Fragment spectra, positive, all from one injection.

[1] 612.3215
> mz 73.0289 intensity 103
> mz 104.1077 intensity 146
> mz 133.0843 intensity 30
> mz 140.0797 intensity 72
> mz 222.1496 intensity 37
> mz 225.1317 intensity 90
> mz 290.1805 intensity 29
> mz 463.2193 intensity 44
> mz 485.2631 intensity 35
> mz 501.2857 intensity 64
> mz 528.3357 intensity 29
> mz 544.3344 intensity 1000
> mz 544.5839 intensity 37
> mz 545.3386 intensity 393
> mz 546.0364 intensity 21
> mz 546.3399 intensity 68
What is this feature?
Low-mass fragments fit 104.1077 C5H14NO+, 73.0289 C3H5O2+. RT 9.6 min.

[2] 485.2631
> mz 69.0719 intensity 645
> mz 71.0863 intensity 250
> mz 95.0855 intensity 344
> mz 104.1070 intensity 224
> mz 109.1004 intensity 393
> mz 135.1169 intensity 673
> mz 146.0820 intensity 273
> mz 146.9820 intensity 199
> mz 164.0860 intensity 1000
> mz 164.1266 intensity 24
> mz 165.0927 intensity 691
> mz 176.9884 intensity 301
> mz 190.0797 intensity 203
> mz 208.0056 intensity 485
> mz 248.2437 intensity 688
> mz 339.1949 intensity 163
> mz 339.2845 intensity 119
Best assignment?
Tentative composition C23H43NaO7P+. This scan alone may not settle the call. RT 9.6 min.

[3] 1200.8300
> mz 174.1576 intensity 55
> mz 222.1469 intensity 103
> mz 259.2178 intensity 67 = C17H27N2+
> mz 419.2819 intensity 112
> mz 545.3383 intensity 48
> mz 547.3520 intensity 63
> mz 613.4038 intensity 10
> mz 744.4812 intensity 131
> mz 860.5813 intensity 101
> mz 1057.6602 intensity 54 = C53H89N10O12+
> mz 1200.8322 intensity 1000 = C62H110N11O12+ (precursor)
Which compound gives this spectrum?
[M+H]+ of C62H109N11O12; a weak lead is CCC(=O)C=CCC(C)CC(NC(=O)C1CC(C)CN1C(=O)C=CC(C)CC)C(=O)NC(C(=O)NC(C)(C)C(=O)NC(CC(C)C)C(=O)NC(CC(C)C)C(=O)NC(C)(C)C(=O)NC(C)(C)C(=O)NCCC(=O)NC(C)CN(C)C)C(O)C(C)C or something close to it. Likely class: Peptidomimetics. Estimated probability 0.51. RT 9.6 min.
Ranked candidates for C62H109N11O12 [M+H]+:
  CCC(=O)C=CCC(C)CC(NC(=O)C1CC(C)CN1C(=O)C=CC(C)CC)C(=O)NC(C(=O)NC(C)(C)C(=O)NC(CC(C)C)C(=O)NC(CC(C)C)C(=O)NC(C)(C)C(=O)NC(C)(C)C(=O)NCCC(=O)NC(C)CN(C)C)C(O)C(C)C 0.26
  C=C(C)C1NC(=O)C(CC(C)C)N(C)C(=O)CN(C)C(=O)C(CC)NC(=O)C(C(O)C(C)CC=CC)N(C)C(=O)C(C(C)C)N(C)C(=O)C(CC(C)C)N(C)C(=O)C(CC(C)C)N(C)C(=O)C(C)NC(=O)C(C)NC(=O)C(CC(C)C)N(C)C1=O 0.08
  CC=CCC(C)C(O)C1C(=O)NC(CC)C(=O)N(C)CC(=O)N(C)C(CC(C)C)C(=O)NC(C(C)C)C(=O)N(C)C(CC(C)C)C(=O)NC(C)C(=O)NC(C)C(=O)N(C)C(CC(C)C)C(=O)N(C)C(CC(C)C)C(=O)N(C)C(=C(C)C)C(=O)N1C 0.06
  C=CC=CCC(C)C(O)C1C(=O)NC(CC)C(=O)N(C)CC(=O)N(C)C(CCC)C(=O)NC(C(C)C)C(=O)N(C)C(CC(C)C)C(=O)NC(C)C(=O)NC(C)C(=O)N(C)C(CC(C)C)C(=O)N(C)C(CC(C)C)C(=O)N(C)C(C(C)C)C(=O)N1C 0.06
  C=C1C(=O)N(C)C(C(C)C)C(=O)NC(C(C)C)C(=O)N(C)C(CC(C)C)C(=O)NC(C)C(=O)NC(C)C(=O)N(C)C(CC(C)C)C(=O)N(C)C(CC(C)C)C(=O)N(C)C(C(C)C)C(=O)N(C)C(C(O)C(C)CC=CC)C(=O)NC(CC)C(=O)N1C 0.04
  not listed 0.50

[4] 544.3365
> mz 55.0545 intensity 133 = C4H7+
> mz 56.0504 intensity 20
> mz 57.0338 intensity 58 = C3H5O+
> mz 57.0519 intensity 25
> mz 57.0698 intensity 97 = C4H9+
> mz 58.0663 intensity 27
> mz 60.0808 intensity 115 = C3H10N+
> mz 69.0688 intensity 74 = C5H9+
> mz 71.0739 intensity 71
> mz 81.0694 intensity 23
> mz 83.0476 intensity 27
> mz 83.0864 intensity 66 = C6H11+
> mz 84.0810 intensity 36
> mz 85.1004 intensity 47 = C6H13+
> mz 86.0963 intensity 626 = C5H12N+
> mz 87.0986 intensity 45
> mz 97.1015 intensity 89 = C7H13+
> mz 104.1068 intensity 1000 = C5H14NO+
> mz 105.1089 intensity 51
> mz 107.0828 intensity 38
> mz 111.1156 intensity 24
> mz 121.0992 intensity 45
> mz 146.9798 intensity 62
> mz 181.0236 intensity 35
Identity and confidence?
Composition C26H52NNaO7P+; not identified further. Likely class: Glycerophospholipids. This scan alone may not settle the call. Estimated probability 0.97. RT 9.5 min.

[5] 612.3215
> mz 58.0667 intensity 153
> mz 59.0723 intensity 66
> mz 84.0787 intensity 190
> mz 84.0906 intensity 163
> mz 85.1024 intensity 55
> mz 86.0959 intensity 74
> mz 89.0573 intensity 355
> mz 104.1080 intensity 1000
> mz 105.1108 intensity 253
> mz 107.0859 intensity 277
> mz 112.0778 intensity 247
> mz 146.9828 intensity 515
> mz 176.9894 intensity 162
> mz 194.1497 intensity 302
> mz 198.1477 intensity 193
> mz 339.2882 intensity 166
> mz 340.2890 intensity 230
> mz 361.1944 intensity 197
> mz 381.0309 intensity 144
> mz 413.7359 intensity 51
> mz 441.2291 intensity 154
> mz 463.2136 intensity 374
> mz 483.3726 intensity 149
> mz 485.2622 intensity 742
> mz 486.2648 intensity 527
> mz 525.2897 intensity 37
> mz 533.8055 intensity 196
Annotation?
Low-mass fragments fit 107.0859 C8H11+, 86.0959 C5H12N+. RT 9.6 min.

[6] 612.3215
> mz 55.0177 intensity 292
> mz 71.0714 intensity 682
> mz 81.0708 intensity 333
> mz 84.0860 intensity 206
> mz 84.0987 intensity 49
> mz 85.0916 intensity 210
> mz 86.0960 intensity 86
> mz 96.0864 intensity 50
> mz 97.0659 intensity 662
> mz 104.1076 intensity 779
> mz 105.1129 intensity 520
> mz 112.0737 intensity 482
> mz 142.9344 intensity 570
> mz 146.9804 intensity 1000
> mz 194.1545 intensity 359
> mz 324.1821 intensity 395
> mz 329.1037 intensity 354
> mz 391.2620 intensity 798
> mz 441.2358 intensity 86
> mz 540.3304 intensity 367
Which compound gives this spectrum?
Low-mass fragments fit 105.1129 C3H13N4+, 104.1076 C5H14NO+, 55.0177 C3H3O+. RT 9.6 min.

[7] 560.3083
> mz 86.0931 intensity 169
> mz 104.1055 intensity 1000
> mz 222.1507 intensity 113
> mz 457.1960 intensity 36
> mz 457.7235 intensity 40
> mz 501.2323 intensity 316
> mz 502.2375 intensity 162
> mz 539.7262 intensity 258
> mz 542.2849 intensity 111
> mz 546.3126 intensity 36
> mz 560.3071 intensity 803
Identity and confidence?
Tentatively the lipid LPC 18:1 (C26H52NO7P, [M+K]+). RT 9.6 min.

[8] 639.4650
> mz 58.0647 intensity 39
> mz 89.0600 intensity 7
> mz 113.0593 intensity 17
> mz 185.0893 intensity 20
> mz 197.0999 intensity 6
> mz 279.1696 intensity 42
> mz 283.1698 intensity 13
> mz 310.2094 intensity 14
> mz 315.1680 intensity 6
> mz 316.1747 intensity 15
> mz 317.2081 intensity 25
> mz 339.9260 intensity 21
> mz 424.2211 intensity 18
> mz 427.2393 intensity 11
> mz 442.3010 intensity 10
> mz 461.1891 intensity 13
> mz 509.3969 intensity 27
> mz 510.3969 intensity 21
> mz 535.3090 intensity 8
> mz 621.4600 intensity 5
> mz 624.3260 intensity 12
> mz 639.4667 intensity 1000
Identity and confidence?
Low-mass fragments fit 89.0600 C4H9O2+, 58.0647 C3H8N+. RT 9.6 min.

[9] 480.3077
> mz 55.0539 intensity 933 = C4H7+
> mz 56.0581 intensity 778
> mz 57.0332 intensity 361 = C3H5O+
> mz 69.0698 intensity 1000 = C5H9+
> mz 96.0697 intensity 338
> mz 217.0877 intensity 542
> mz 265.9218 intensity 118
What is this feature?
Composition C23H47NO7P+; not identified further. Likely class: Glycerophospholipids. This scan alone may not settle the call. Estimated probability 0.97. RT 9.6 min.

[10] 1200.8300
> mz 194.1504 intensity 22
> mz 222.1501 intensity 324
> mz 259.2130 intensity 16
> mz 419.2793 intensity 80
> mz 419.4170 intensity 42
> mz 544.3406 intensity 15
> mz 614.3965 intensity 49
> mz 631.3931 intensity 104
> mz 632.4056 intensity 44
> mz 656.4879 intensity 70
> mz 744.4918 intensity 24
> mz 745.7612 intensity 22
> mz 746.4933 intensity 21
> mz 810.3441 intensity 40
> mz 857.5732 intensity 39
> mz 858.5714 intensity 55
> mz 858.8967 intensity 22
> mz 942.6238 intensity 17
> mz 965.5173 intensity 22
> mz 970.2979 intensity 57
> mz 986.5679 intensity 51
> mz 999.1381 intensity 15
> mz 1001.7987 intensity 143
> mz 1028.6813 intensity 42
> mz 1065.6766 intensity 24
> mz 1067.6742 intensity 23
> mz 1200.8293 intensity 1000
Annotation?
C62H110N11O12+; most likely C62H109N11O12 as [M+H]+. No structure assigned. RT 9.6 min.

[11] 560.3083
> mz 69.0699 intensity 201 = C5H9+
> mz 70.0659 intensity 224 = C4H8N+
> mz 86.0962 intensity 569 = C5H12N+
> mz 87.1009 intensity 266
> mz 104.1063 intensity 1000 = C5H14NO+
> mz 222.0172 intensity 223
> mz 222.7819 intensity 50
> mz 225.0419 intensity 166
> mz 235.0896 intensity 73
> mz 321.2062 intensity 91
> mz 383.2263 intensity 53
> mz 431.2141 intensity 213
> mz 436.2795 intensity 125
> mz 457.2014 intensity 250
> mz 543.2795 intensity 120
What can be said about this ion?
Probably LPC 18:1, C26H52NO7P, as [M+K]+. This scan alone may not settle the call. Estimated probability 0.83. RT 9.6 min.

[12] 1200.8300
> mz 104.1065 intensity 103 = C5H14NO+
> mz 222.1494 intensity 67 = C13H20NO2+
> mz 614.3951 intensity 45
> mz 631.4012 intensity 14
> mz 768.4372 intensity 43
> mz 1028.6829 intensity 59
> mz 1155.7706 intensity 21 = C60H103N10O12+
> mz 1184.9703 intensity 26
> mz 1197.5038 intensity 19
> mz 1200.8311 intensity 1000 = C62H110N11O12+ (precursor)
Which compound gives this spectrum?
[M+H]+ of C62H109N11O12; a weak lead is CCC(=O)C=CCC(C)CC(NC(=O)C1CC(C)CN1C(=O)C=CC(C)CC)C(=O)NC(C(=O)NC(C)(C)C(=O)NC(CC(C)C)C(=O)NC(CC(C)C)C(=O)NC(C)(C)C(=O)NC(C)(C)C(=O)NCCC(=O)NC(C)CN(C)C)C(O)C(C)C or something close to it. Likely class: Peptidomimetics. Estimated probability 0.51. RT 9.6 min.
Ranked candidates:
  CCC(=O)C=CCC(C)CC(NC(=O)C1CC(C)CN1C(=O)C=CC(C)CC)C(=O)NC(C(=O)NC(C)(C)C(=O)NC(CC(C)C)C(=O)NC(CC(C)C)C(=O)NC(C)(C)C(=O)NC(C)(C)C(=O)NCCC(=O)NC(C)CN(C)C)C(O)C(C)C as [M+H]+ 0.26
  CCC1NC(=O)C(C2OCC=CCC2C)N(C)C(=O)C(C(C)C)N(C)C(=O)C(CC(C)C)N(C)C(=O)C(CC(C)C)N(C)C(=O)C(C)NC(=O)C(C)NC(=O)C(CC(C)C)N(C)C(=O)C(C(C)C)NC(=O)C(CC(C)C)N(C)C(=O)CN(C)C1=O as [M+H]+ 0.11
  C=CC=CCC(C)C(O)C1C(=O)NC(CC)C(=O)N(C)CC(=O)N(C)C(CCC)C(=O)NC(C(C)C)C(=O)N(C)C(CC(C)C)C(=O)NC(C)C(=O)NC(C)C(=O)N(C)C(CC(C)C)C(=O)N(C)C(CC(C)C)C(=O)N(C)C(C(C)C)C(=O)N1C as [M+H]+ 0.05
  Cyclosporin C, CC=CCC(C)C(O)C1C(=O)NC(C(C)O)C(=O)N(C)CC(=O)N(C)C(CC(C)C)C(=O)NC(C(C)C)C(=O)N(C)C(CC(C)C)C(=O)NC(C)C(=O)NC(C)C(=O)N(C)C(CC(C)C)C(=O)N(C)C(CC(C)C)C(=O)N(C)C(C(C)C)C(=O)N1C as [M+H-H2O]+ 0.04
  Leucinostatin A, CCC(=O)CC(O)CC(C)CC(NC(=O)C1CC(C)CN1C(=O)C=CC(C)CC)C(=O)NC(C(=O)NC(C)(C)C(=O)NC(CC(C)C)C(=O)NC(CC(C)C)C(=O)NC(C)(C)C(=O)NC(C)(C)C(=O)NCCC(=O)NC(C)CN(C)C)C(O)C(C)C as [M+H-H2O]+ 0.04
  not listed 0.50

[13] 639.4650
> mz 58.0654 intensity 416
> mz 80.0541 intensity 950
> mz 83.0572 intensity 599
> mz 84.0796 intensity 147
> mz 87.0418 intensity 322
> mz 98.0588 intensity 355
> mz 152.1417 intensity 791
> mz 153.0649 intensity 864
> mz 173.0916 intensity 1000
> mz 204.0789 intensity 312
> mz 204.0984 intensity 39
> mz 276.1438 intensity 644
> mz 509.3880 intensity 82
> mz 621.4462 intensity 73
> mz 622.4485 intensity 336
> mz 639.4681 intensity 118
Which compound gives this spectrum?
Low-mass fragments fit 173.0916 C7H13N2O3+, 58.0654 C3H8N+. RT 9.6 min.

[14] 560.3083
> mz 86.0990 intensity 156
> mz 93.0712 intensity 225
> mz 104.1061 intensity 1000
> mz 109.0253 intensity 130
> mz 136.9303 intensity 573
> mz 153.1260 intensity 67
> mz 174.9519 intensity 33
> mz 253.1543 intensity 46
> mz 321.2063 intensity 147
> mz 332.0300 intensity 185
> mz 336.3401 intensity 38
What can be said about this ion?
Composition C26H52KNO7P+; not identified further. This scan alone may not settle the call. RT 9.6 min.

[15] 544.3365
> mz 55.0543 intensity 89 = C4H7+
> mz 57.0335 intensity 63 = C3H5O+
> mz 57.0701 intensity 131 = C4H9+
> mz 60.0804 intensity 311 = C3H10N+
> mz 64.9769 intensity 73
> mz 69.0695 intensity 83 = C5H9+
> mz 81.0719 intensity 38
> mz 83.0857 intensity 104 = C6H11+
> mz 84.0449 intensity 24
> mz 86.0963 intensity 448 = C5H12N+
> mz 90.9752 intensity 30
> mz 95.0847 intensity 107 = C7H11+
> mz 97.0653 intensity 28
> mz 97.1019 intensity 104 = C7H13+
> mz 104.1067 intensity 1000 = C5H14NO+
> mz 106.1112 intensity 41
> mz 109.1024 intensity 27
> mz 110.1022 intensity 22
> mz 111.0781 intensity 35
> mz 146.9780 intensity 27
> mz 177.0637 intensity 51
> mz 263.1037 intensity 23
> mz 345.2014 intensity 42 = C14H34O7P+
Best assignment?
Tentatively the lipid LPC 18:1 (C26H52NO7P, [M+Na]+). Estimated probability 0.58. RT 9.6 min.

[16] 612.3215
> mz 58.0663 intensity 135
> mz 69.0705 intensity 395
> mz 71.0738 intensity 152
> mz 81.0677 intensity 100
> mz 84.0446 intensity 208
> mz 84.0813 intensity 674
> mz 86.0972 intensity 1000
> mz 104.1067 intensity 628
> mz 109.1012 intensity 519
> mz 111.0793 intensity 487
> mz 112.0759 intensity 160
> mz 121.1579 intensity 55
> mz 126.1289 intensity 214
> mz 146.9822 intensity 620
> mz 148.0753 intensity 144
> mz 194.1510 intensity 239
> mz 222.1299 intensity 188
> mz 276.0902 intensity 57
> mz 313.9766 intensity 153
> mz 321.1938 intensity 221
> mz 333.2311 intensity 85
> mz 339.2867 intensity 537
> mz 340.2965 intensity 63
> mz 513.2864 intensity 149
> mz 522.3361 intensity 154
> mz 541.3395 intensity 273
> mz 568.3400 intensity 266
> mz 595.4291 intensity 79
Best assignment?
Low-mass fragments fit 112.0759 C6H10NO+, 109.1012 C8H13+, 104.1067 C5H14NO+, 86.0972 C5H12N+, 84.0813 C5H10N+, 84.0446 C4H6NO+, 69.0705 C5H9+. RT 9.6 min.

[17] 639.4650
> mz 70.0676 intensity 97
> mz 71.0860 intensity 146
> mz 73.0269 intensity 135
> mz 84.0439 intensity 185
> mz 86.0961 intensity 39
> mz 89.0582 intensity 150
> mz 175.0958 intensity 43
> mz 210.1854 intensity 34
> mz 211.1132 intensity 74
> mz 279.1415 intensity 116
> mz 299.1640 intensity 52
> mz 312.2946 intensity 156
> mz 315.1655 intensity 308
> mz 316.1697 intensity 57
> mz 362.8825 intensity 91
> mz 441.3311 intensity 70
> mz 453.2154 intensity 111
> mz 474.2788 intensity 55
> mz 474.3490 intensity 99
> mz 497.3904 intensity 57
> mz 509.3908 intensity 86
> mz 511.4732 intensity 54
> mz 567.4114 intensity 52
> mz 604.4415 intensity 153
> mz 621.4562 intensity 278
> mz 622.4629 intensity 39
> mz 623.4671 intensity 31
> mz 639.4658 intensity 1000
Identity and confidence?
Mass differences fit H2O to 621.4562. Low-mass fragments fit 86.0961 C5H12N+, 84.0439 C4H6NO+, 71.0860 C5H11+. RT 9.6 min.

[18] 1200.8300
> mz 222.1494 intensity 111 = C13H20NO2+
> mz 474.2940 intensity 35
> mz 613.3951 intensity 127
> mz 631.3925 intensity 35
> mz 942.6150 intensity 67
> mz 943.6818 intensity 31
> mz 1120.6461 intensity 59
> mz 1140.7938 intensity 41
> mz 1163.0146 intensity 19
> mz 1200.8320 intensity 1000 = C62H110N11O12+ (precursor)
Best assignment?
C62H110N11O12+; most likely C62H109N11O12 as [M+H]+. No structure assigned. Likely class: Peptidomimetics. Estimated probability 0.75. RT 9.6 min.
Ranked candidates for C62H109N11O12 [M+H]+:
  CCC(=O)C=CCC(C)CC(NC(=O)C1CC(C)CN1C(=O)C=CC(C)CC)C(=O)NC(C(=O)NC(C)(C)C(=O)NC(CC(C)C)C(=O)NC(CC(C)C)C(=O)NC(C)(C)C(=O)NC(C)(C)C(=O)NCCC(=O)NC(C)CN(C)C)C(O)C(C)C 0.20
  C=C(C)C1NC(=O)C(CC(C)C)N(C)C(=O)CN(C)C(=O)C(CC)NC(=O)C(C(O)C(C)CC=CC)N(C)C(=O)C(C(C)C)N(C)C(=O)C(CC(C)C)N(C)C(=O)C(CC(C)C)N(C)C(=O)C(C)NC(=O)C(C)NC(=O)C(CC(C)C)N(C)C1=O 0.07
  CC=CCC(C)C(O)C1C(=O)NC(CC)C(=O)N(C)CC(=O)N(C)C(CC(C)C)C(=O)NC(C(C)C)C(=O)N(C)C(CC(C)C)C(=O)NC(C)C(=O)NC(C)C(=O)N(C)C(CC(C)C)C(=O)N(C)C(CC(C)C)C(=O)N(C)C(=C(C)C)C(=O)N1C 0.04
  C=CC=CCC(C)C(O)C1C(=O)NC(CC)C(=O)N(C)CC(=O)N(C)C(CCC)C(=O)NC(C(C)C)C(=O)N(C)C(CC(C)C)C(=O)NC(C)C(=O)NC(C)C(=O)N(C)C(CC(C)C)C(=O)N(C)C(CC(C)C)C(=O)N(C)C(C(C)C)C(=O)N1C 0.04
  CCC1NC(=O)C(C2OCC=CCC2C)N(C)C(=O)C(C(C)C)N(C)C(=O)C(CC(C)C)N(C)C(=O)C(CC(C)C)N(C)C(=O)C(C)NC(=O)C(C)NC(=O)C(CC(C)C)N(C)C(=O)C(C(C)C)NC(=O)C(CC(C)C)N(C)C(=O)CN(C)C1=O 0.04
  not listed 0.61

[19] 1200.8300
> mz 174.1622 intensity 41
> mz 194.1532 intensity 37 = C12H20NO+
> mz 222.1492 intensity 103 = C13H20NO2+
> mz 288.9216 intensity 26
> mz 417.2717 intensity 146
> mz 457.3449 intensity 74
> mz 474.2939 intensity 13
> mz 526.1876 intensity 36
> mz 528.3420 intensity 57
> mz 530.3408 intensity 30
> mz 544.3409 intensity 61
> mz 546.3613 intensity 22
> mz 559.3538 intensity 79
> mz 613.3916 intensity 135
> mz 631.4070 intensity 51
> mz 663.4153 intensity 28
> mz 744.4810 intensity 156
> mz 745.5043 intensity 6
> mz 857.8484 intensity 30
> mz 860.5881 intensity 18
> mz 942.6441 intensity 23
> mz 943.6342 intensity 28
> mz 947.9008 intensity 12
> mz 960.6365 intensity 13 = C50H86N7O11+
> mz 992.0220 intensity 22
> mz 1028.6702 intensity 13 = C53H90N9O11+
> mz 1200.8282 intensity 1000 = C62H110N11O12+ (precursor)
What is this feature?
Composition C62H110N11O12+; not identified further. Likely class: Peptidomimetics. Estimated probability 0.99. RT 9.6 min.
Ranked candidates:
  Leucinostatin A, CCC(=O)CC(O)CC(C)CC(NC(=O)C1CC(C)CN1C(=O)C=CC(C)CC)C(=O)NC(C(=O)NC(C)(C)C(=O)NC(CC(C)C)C(=O)NC(CC(C)C)C(=O)NC(C)(C)C(=O)NC(C)(C)C(=O)NCCC(=O)NC(C)CN(C)C)C(O)C(C)C as [M+H-H2O]+ 0.30
  CCC(=O)C=CCC(C)CC(NC(=O)C1CC(C)CN1C(=O)C=CC(C)CC)C(=O)NC(C(=O)NC(C)(C)C(=O)NC(CC(C)C)C(=O)NC(CC(C)C)C(=O)NC(C)(C)C(=O)NC(C)(C)C(=O)NCCC(=O)NC(C)CN(C)C)C(O)C(C)C as [M+H]+ 0.18
  not listed 0.52

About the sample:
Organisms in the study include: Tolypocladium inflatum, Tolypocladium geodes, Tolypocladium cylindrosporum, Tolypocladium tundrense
Instrument: 6545 Q-TOF LC/MS
Preparation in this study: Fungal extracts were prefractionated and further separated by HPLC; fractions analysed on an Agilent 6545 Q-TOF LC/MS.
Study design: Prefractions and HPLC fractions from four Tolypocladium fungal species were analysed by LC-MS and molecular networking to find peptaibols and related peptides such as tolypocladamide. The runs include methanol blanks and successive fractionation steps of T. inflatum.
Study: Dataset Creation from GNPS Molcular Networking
